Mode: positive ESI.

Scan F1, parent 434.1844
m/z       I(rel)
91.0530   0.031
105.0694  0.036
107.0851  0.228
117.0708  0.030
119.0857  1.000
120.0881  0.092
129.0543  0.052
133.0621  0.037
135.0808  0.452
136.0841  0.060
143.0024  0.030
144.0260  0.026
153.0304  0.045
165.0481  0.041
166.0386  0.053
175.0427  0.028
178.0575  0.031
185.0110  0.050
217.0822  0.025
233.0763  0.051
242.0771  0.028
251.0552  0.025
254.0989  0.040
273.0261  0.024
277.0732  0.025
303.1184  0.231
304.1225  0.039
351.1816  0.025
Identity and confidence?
Low-mass fragments fit 135.0808 C9H11O+, 129.0543 C6H9O3+, 119.0857 C9H11+, 107.0851 C8H11+. No formula scored well. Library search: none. Eluted at 348 s.

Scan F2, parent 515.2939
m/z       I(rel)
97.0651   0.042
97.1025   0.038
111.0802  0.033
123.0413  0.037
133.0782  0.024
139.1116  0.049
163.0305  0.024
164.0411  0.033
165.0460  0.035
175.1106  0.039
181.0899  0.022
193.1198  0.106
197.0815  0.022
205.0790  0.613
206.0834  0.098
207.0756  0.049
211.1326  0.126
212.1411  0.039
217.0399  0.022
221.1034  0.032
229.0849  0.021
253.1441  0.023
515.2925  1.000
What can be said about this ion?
Low-mass fragments fit 139.1116 C9H15O+, 111.0802 C7H11O+, 97.0651 C6H9O+. No formula scored well. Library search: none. Eluted at 329 s.

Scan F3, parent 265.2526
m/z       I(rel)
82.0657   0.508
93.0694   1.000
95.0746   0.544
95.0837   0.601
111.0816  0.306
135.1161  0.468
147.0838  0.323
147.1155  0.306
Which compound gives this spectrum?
Tentative composition C18H33O+. Eluted at 419 s.

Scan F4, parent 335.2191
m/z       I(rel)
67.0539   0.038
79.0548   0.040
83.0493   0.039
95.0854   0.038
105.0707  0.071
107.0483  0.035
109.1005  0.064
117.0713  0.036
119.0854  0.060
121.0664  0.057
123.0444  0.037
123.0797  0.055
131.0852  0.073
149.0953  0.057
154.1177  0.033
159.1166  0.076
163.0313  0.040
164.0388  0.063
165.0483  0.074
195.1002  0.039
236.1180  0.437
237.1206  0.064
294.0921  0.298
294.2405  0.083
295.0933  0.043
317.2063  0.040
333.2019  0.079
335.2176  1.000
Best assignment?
Tentative composition C18H32NaO4+. Eluted at 355 s.

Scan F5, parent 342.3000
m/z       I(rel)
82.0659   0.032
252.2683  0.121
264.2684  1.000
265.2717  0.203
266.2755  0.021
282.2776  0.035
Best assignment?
Likely the lipid Cer 20:1;O2 (C20H39NO3, [M+H]+). Estimated probability 0.79. Eluted at 421 s.
Peak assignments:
  264.2684 = C18H34N+
  252.2683 = C17H34N+

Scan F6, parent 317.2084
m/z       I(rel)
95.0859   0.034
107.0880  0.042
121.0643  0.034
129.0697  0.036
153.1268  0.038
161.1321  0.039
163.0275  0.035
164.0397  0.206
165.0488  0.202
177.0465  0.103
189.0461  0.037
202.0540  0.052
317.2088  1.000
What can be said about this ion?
Composition C18H30NaO3+; not identified further. This ion alone may not settle the call. Eluted at 404 s.

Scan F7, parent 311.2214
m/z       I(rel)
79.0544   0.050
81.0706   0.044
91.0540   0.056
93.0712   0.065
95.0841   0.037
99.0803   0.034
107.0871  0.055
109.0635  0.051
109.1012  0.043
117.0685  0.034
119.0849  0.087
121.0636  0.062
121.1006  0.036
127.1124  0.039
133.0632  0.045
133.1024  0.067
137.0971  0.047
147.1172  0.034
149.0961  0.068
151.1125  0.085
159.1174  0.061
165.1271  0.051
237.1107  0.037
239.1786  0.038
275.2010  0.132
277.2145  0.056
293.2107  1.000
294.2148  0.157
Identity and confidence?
C18H31O4+; most likely C18H30O4 as [M+H]+. No structure assigned. Estimated probability 0.83. Eluted at 366 s.
Peak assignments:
  293.2107 = C18H29O3+
  275.2010 = C18H27O2+
  165.1271 = C11H17O+
  159.1174 = C12H15+
  151.1125 = C10H15O+
  149.0961 = C10H13O+
  137.0971 = C9H13O+
  119.0849 = C9H11+
  109.1012 = C8H13+
  91.0540 = C7H7+
  81.0706 = C6H9+
  79.0544 = C6H7+

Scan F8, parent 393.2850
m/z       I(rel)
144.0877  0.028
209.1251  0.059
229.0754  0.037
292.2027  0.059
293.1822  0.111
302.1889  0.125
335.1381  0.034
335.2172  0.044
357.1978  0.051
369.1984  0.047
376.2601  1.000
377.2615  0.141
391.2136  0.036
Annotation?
[M+NH4]+ of C21H33N3O3; best candidate, uncertain: CC(C)(C)C(=O)Nc1cc(NC(=O)C(C)(C)C)cc(NC(=O)C(C)(C)C)c1. Class: Benzene and substituted derivatives. Estimated probability 0.65. Eluted at 335 s.
Peak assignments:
  376.2601 = C21H34N3O3+
  292.2027 = C16H26N3O2+
Chance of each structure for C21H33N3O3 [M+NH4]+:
  CC(C)(C)C(=O)Nc1cc(NC(=O)C(C)(C)C)cc(NC(=O)C(C)(C)C)c1: 65%
  N-[3,5-bis(2-methylbutanoylamino)phenyl]-2-methylbutanamide, CCC(C)C(=O)Nc1cc(NC(=O)C(C)CC)cc(NC(=O)C(C)CC)c1: 5%
  none of these: 30%

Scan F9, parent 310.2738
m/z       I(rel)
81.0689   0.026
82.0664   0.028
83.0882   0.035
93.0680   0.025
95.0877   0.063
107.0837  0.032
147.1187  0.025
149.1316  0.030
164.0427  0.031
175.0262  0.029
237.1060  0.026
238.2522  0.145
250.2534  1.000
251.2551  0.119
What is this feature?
Tentative composition C19H36NO2+. The call may need more than this one scan. Estimated probability 0.70. Eluted at 402 s.
Peak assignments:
  250.2534 = C17H32N+
  238.2522 = C16H32N+

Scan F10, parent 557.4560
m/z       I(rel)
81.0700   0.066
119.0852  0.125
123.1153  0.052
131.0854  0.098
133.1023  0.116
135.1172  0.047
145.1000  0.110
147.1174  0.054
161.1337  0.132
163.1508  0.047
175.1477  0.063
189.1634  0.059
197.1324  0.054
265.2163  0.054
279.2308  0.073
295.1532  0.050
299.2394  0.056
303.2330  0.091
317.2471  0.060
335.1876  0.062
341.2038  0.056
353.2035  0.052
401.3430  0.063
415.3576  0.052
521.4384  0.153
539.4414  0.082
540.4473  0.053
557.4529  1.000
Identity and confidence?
Low-mass fragments fit 135.1172 C10H15+, 131.0854 C10H11+, 119.0852 C9H11+, 81.0700 C6H9+. No formula scored well. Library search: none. Eluted at 392 s.

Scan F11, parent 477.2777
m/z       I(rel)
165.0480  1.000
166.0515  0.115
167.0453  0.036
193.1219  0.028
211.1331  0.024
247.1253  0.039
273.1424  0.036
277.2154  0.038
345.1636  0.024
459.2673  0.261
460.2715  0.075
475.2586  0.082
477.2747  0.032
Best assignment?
Mass differences fit H2O to 459.2673. Ranked ion formulas (unconfirmed): C26H41N2O4S+ 0.55. Top candidate: [M+H]+ of C26H40N2O4S. Under C26H41N2O4S+: fragments: 459.2673 C26H39N2O3S+, 165.0480 C8H9N2S+. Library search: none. Eluted at 333 s.

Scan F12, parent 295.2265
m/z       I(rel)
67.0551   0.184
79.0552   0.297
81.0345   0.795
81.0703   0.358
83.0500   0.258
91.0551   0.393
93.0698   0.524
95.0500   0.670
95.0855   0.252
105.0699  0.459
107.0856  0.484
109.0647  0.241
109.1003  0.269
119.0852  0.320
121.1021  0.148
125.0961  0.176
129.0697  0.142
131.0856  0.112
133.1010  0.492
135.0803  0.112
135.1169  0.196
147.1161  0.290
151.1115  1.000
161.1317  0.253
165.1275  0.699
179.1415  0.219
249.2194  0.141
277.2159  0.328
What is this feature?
Tentatively the lipid FA 18:3;O (C18H30O3, [M+H]+). Estimated probability 0.59. Eluted at 405 s.
Peak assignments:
  277.2159 = C18H29O2+
  165.1275 = C11H17O+
  161.1317 = C12H17+
  151.1115 = C10H15O+
  147.1161 = C11H15+
  135.1169 = C10H15+
  135.0803 = C9H11O+
  133.1010 = C10H13+
  131.0856 = C10H11+
  129.0697 = C10H9+
  125.0961 = C8H13O+
  121.1021 = C9H13+
  119.0852 = C9H11+
  109.1003 = C8H13+
  109.0647 = C7H9O+
  107.0856 = C8H11+
  105.0699 = C8H9+
  95.0855 = C7H11+
  95.0500 = C6H7O+
  93.0698 = C7H9+
  91.0551 = C7H7+
  83.0500 = C5H7O+
  81.0703 = C6H9+
  81.0345 = C5H5O+
  79.0552 = C6H7+
  67.0551 = C5H7+

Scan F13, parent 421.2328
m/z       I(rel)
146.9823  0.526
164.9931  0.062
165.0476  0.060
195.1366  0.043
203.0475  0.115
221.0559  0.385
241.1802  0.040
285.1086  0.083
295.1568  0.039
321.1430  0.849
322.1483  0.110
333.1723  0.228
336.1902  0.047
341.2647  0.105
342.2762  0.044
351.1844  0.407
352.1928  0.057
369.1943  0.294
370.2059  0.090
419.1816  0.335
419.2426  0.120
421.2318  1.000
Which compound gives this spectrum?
[M+Na]+ of C18H39O7P; best candidate, uncertain: Tri(butoxyethyl)phosphate, CCCCOCCOP(=O)(OCCOCCCC)OCCOCCCC. Class: Organic phosphoric acids and derivatives. Estimated probability 0.64. Eluted at 404 s.
Peak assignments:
  421.2318 = precursor
  321.1430 = C12H27NaO6P+
  241.1802 = C14H25O3+
  221.0559 = C6H15NaO5P+
  195.1366 = C10H20NaO2+
  164.9931 = C2H7NaO5P+
  146.9823 = C2H5NaO4P+
Chance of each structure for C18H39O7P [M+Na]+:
  Tri(butoxyethyl)phosphate, CCCCOCCOP(=O)(OCCOCCCC)OCCOCCCC: 68%
  none of these: 32%

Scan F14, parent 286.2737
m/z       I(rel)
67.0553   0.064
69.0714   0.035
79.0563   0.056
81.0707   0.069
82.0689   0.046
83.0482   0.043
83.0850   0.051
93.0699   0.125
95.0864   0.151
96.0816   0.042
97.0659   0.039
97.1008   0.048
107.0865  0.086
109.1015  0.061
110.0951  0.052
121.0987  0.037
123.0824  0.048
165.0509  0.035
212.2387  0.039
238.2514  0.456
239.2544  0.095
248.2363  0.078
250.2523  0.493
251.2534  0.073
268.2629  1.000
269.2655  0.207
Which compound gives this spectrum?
C17H36NO2+; most likely C17H35NO2 as [M+H]+. No structure assigned. Class: Organooxygen compounds. Estimated probability 0.96. Eluted at 351 s.
Peak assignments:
  268.2629 = C17H34NO+
  250.2523 = C17H32N+
  109.1015 = C8H13+
  107.0865 = C8H11+
  97.1008 = C7H13+
  96.0816 = C6H10N+
  95.0864 = C7H11+
  93.0699 = C7H9+
  83.0850 = C6H11+
  83.0482 = C5H7O+
  81.0707 = C6H9+

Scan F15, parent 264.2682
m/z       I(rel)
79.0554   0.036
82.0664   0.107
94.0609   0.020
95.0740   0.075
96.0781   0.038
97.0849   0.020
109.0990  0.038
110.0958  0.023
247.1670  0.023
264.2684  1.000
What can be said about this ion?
Composition C18H34N+; not identified further. May be an in-source fragment. Eluted at 422 s.

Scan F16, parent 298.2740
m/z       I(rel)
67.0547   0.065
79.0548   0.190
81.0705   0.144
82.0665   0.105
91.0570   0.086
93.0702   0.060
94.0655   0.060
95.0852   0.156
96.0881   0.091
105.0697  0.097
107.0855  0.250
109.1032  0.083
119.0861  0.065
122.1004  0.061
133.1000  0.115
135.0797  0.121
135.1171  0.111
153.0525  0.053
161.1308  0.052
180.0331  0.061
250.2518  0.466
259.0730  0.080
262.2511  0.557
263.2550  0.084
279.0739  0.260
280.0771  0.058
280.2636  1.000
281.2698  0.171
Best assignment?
Tentatively the lipid SPB 18:2;O2 (C18H35NO2, [M+H]+). A better scan would help confirm this. Estimated probability 0.66. Eluted at 344 s.
Peak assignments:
  280.2636 = C18H34NO+
  135.1171 = C10H15+
  135.0797 = C9H11O+
  119.0861 = C9H11+
  107.0855 = C8H11+
  105.0697 = C8H9+
  95.0852 = C7H11+
  94.0655 = C6H8N+
  93.0702 = C7H9+
  81.0705 = C6H9+
  79.0548 = C6H7+
  67.0547 = C5H7+

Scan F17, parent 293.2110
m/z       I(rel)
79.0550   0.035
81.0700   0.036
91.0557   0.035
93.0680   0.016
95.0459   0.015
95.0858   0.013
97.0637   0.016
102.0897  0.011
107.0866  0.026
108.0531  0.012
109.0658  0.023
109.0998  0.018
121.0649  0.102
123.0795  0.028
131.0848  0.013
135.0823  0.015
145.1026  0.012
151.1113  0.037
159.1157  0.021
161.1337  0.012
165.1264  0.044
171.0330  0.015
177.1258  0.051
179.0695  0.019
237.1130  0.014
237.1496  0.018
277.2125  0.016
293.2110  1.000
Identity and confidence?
C18H29O3+; most likely C18H28O3 as [M+H]+. No structure assigned. Eluted at 365 s.

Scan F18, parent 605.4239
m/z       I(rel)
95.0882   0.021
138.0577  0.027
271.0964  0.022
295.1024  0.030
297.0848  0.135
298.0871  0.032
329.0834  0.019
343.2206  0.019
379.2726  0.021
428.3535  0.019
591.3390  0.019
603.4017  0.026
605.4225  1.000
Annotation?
Tentative composition C30H62NaO10+. A better scan would help confirm this. Eluted at 433 s.

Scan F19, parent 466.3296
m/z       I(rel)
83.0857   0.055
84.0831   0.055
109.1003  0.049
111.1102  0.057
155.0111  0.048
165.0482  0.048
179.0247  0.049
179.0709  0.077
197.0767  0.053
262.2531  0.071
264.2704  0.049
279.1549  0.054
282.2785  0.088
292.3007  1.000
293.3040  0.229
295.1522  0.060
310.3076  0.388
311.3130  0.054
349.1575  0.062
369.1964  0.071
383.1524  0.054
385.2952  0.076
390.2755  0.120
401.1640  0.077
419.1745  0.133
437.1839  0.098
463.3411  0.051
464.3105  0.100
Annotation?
Tentative composition C23H49NO6P+. Estimated probability 0.58. Eluted at 406 s.
Peak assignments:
  292.3007 = C20H38N+
  282.2785 = C18H36NO+
  179.0709 = C10H11O3+
  155.0111 = C3H8O5P+
  109.1003 = C8H13+
  83.0857 = C6H11+

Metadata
Source given for the study: Rhinoceros
MS platform: maXis
Preparation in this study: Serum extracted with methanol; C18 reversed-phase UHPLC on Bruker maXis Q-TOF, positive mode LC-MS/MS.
Extract: methanol
Treatment: digested
Material: serum
Title: SD Zoo - Rhino serum - 2020
MassIVE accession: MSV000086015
